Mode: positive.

{"title": "S1", "precursor_mz": 214.1540, "moz": [214.1546, 197.1278, 197.0873, 172.9868, 172.1470, 155.0816, 131.0808, 127.0867, 113.9521, 113.0341, 85.0783, 85.0406], "I": [91, 100, 4, 14, 5, 29, 5, 32, 7, 41, 4, 15], "ion": ["precursor", "C10H17N2O2+ (NH3 lost)", "", "", "", "C7H11N2O2+ (C3H9N lost)", "C5H11N2O2+ (C5H9N lost)", "C6H11N2O+ (C4H9NO lost)", "", "C4H5N2O2+", "", "C3H5N2O+"]}
Call: Ion formula probably C10H20N3O2+. (p = 0.74). Retention 9 s.

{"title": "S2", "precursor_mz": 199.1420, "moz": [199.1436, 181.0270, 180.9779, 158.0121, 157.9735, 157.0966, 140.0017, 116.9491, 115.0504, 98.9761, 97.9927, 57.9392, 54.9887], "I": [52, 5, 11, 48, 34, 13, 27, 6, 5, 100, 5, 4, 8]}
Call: Ion formula probably C10H19N2O2+. This spectrum alone may not be enough to confirm it. Much of the strong signal is not assigned to this ion. Retention 15 s.

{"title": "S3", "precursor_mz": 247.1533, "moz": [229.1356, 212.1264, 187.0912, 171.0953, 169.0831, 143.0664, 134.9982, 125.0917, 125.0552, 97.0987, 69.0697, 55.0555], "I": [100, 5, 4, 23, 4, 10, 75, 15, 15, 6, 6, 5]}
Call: Composition C12H23O5+; not identified further. This scan alone may not settle the call. Much of the strong signal is not assigned to this ion. Retention 21 s.

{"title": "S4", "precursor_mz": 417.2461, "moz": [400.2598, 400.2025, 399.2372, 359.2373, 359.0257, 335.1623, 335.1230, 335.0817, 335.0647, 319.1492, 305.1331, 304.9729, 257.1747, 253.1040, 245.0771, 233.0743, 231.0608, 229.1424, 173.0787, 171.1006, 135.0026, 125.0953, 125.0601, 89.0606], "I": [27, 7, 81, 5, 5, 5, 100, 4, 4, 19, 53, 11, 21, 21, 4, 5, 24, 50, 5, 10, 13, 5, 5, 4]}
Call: Losses from the precursor: H2O to 399.2372. By mass alone: 125.0601 C7H9O2+. Formula: undetermined. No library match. Retention 22 s.

{"title": "S5", "precursor_mz": 434.2739, "moz": [434.2734, 417.2483, 399.2374, 257.1746, 229.1434, 211.1325, 171.1014, 125.0967], "I": [27, 37, 83, 18, 100, 5, 15, 8], "ion": ["precursor", "C21H37O8+ (NH3 lost)", "C21H35O7+ (H2O + NH3 lost)", "C14H25O4+", "C12H21O4+", "C12H19O3+", "C9H15O3+", "C8H13O+"]}
Call: C21H40NO8+; most likely C21H36O8 as [M+NH4]+. No structure assigned. Likely class: Fatty Acyls. (p = 1.00). Retention 23 s.
Candidates for C21H36O8 [M+NH4]+, with the chance of each: 9-[2-(8-carboxyoctanoyloxy)propoxy]-9-oxononanoic acid, CC(COC(=O)CCCCCCCC(=O)O)OC(=O)CCCCCCCC(=O)O, p=0.07; CC(C)(COC(=O)CCCCCCCC(=O)O)COC(=O)CCCCCC(=O)O (in silico), p=0.05; none of these, p=0.88

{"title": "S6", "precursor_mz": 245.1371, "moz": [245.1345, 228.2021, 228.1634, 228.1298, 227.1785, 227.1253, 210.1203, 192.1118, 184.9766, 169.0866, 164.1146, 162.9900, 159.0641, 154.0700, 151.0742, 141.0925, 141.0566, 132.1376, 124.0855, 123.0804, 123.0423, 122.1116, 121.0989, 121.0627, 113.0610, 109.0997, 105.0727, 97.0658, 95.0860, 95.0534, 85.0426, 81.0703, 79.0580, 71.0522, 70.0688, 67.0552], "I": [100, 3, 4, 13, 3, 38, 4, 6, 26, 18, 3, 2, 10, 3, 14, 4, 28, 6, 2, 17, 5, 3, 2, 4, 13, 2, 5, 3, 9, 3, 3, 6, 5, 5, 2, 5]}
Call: By mass alone: 95.0860 C7H11+, 81.0703 C6H9+, 67.0552 C5H7+. Formula: undetermined. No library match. Retention 24 s.

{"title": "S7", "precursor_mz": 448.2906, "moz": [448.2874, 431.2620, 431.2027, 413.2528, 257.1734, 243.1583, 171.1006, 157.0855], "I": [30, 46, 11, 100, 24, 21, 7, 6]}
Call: Losses from the precursor: H2O + NH3 to 413.2528. Candidate ion formulas, none certain: C22H42NO8+, score 0.69. If right, neutral C22H38O8, [M+NH4]+. Under C22H42NO8+: fragment formulas: 431.2620 C22H39O8+, 413.2528 C22H37O7+, 257.1734 C14H25O4+, 243.1583 C13H23O4+, 171.1006 C9H15O3+, 157.0855 C8H13O3+. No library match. Retention 26 s.

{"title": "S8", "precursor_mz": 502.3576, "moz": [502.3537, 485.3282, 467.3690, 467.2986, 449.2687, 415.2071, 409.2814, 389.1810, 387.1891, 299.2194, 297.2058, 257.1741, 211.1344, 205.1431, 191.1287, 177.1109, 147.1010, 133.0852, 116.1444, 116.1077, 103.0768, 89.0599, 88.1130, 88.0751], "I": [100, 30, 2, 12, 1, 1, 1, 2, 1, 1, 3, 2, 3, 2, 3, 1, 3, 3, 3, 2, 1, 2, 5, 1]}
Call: By mass alone: 116.1444 C7H18N+, 116.1077 C6H14NO+, 89.0599 C4H9O2+, 88.1130 C5H14N+. Formula: undetermined. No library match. Retention 28 s.

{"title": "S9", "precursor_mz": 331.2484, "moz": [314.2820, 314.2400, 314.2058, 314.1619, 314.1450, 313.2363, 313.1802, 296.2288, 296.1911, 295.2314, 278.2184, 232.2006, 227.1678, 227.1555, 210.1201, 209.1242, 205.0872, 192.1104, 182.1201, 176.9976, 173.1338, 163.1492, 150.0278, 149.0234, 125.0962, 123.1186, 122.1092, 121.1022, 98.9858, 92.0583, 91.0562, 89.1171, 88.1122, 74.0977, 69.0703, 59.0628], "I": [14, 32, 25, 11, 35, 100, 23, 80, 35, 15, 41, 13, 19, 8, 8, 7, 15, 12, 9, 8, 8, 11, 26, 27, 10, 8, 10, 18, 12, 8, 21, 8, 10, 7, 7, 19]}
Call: By mass alone: 163.1492 C12H19+, 121.1022 C9H13+, 88.1122 C5H14N+, 69.0703 C5H9+. Formula: undetermined. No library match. Retention 30 s.

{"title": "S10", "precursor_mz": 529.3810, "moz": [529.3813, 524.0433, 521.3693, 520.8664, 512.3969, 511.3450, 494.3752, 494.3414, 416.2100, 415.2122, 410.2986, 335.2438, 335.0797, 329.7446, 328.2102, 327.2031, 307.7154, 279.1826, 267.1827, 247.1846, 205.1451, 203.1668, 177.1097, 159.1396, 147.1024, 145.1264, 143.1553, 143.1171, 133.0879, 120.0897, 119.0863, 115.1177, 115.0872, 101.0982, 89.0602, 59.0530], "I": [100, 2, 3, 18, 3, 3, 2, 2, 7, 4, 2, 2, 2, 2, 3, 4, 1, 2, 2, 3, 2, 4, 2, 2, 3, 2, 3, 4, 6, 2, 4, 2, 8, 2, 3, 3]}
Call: By mass alone: 147.1024 C7H15O3+, 143.1553 C8H19N2+, 119.0863 C9H11+, 115.0872 C5H11N2O+, 89.0602 C4H9O2+. Formula: undetermined. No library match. Retention 36 s.

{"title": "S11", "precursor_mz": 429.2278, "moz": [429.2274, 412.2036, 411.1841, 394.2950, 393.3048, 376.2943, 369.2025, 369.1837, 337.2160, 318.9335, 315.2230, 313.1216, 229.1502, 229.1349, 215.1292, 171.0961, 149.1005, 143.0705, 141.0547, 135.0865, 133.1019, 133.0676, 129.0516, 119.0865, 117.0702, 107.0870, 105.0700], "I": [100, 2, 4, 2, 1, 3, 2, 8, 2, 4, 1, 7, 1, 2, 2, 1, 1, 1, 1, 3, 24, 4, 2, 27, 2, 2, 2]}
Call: By mass alone: 133.1019 C10H13+, 119.0865 C9H11+, 117.0702 C9H9+, 105.0700 C8H9+. Candidate ion formulas, none certain: C26H29N4O2+, score 0.38. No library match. Retention 45 s.

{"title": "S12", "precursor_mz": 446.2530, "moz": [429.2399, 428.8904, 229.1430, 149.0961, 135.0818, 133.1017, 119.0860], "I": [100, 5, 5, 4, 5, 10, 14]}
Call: By mass alone: 133.1017 C10H13+, 119.0860 C9H11+. Formula: undetermined. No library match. Retention 45 s.

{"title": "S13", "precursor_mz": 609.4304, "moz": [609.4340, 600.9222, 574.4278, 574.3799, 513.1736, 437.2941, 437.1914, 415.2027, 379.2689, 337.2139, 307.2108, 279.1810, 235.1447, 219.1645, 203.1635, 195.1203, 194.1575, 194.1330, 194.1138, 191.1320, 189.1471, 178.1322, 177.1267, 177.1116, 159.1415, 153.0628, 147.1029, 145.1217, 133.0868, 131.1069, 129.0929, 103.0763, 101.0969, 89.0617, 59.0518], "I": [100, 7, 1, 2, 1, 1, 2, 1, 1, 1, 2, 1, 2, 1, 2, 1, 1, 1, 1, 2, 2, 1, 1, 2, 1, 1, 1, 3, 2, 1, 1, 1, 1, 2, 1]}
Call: By mass alone: 133.0868 C6H13O3+, 103.0763 C5H11O2+, 101.0969 C6H13O+. Formula: undetermined. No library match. Retention 46 s.

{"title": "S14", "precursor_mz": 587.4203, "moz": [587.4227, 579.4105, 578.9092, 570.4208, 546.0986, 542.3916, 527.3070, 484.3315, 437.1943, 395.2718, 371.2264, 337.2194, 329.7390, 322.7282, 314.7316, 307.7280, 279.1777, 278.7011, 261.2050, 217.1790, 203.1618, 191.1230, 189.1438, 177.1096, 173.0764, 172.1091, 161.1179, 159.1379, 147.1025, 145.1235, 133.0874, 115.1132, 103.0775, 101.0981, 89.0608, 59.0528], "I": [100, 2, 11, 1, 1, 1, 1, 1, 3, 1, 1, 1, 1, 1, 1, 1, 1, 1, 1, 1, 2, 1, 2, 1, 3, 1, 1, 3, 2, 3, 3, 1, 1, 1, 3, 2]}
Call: By mass alone: 161.1179 C8H17O3+, 89.0608 C4H9O2+. Formula: undetermined. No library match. Retention 48 s.

{"title": "S15", "precursor_mz": 343.2221, "moz": [343.2248, 325.2137, 163.0760, 105.0346], "I": [100, 7, 77, 16], "ion": ["precursor", "C20H30NaO2+ (H2O lost)", "C10H11O2+", "C7H5O+"]}
Call: Ion formula probably C20H32NaO3+. This ion alone may not settle the call. (p = 0.90). Retention 52 s.

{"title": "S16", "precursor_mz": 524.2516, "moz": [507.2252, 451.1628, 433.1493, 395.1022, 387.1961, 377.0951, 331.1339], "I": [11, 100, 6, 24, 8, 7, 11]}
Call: Losses from the precursor: NH3 to 507.2252. Candidate ion formulas, none certain: C32H34N3O4+, score 0.34. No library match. Retention 56 s.

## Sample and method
Sample origin: Homo sapiens
Material: postmortem serum
Method: positive mode
Clinical group: Sudden Infant Death Syndrome
Title: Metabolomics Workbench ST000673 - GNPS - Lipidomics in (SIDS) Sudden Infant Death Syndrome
